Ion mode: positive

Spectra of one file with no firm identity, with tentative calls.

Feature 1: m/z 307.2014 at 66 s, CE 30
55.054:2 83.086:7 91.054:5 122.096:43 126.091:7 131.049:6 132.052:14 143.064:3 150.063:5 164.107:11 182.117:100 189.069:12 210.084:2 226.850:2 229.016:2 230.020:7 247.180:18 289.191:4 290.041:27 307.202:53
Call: Ion C17H27N2O3+, likely [M+H]+ of C17H26N2O3; structure open.
Peak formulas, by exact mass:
  307.202 precursor
  289.191 C17H25N2O2+ (H2O lost)
  247.180 C15H23N2O+ (C2H4O2 lost)
  182.117 C10H16NO2+
  164.107 C10H14NO+
  131.049 C9H7O+
  126.091 C7H12NO+
  122.096 C8H12N+
  91.054 C7H7+
  83.086 C6H11+

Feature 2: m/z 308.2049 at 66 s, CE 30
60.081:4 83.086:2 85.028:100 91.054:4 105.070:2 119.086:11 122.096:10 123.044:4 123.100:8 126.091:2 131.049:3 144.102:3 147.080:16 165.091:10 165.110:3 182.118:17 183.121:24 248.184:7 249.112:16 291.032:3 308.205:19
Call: Ion C17H27N2O3+, likely [M+H]+ of C17H26N2O3; structure open. What was isolated is the M+1 isotope of that ion.

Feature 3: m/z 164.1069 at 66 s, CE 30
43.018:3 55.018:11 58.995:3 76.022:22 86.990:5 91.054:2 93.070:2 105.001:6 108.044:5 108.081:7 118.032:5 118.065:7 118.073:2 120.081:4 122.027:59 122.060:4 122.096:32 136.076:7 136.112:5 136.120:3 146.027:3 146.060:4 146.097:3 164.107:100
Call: Ion C10H14NO+, likely [M+H]+ of C10H13NO; structure open.
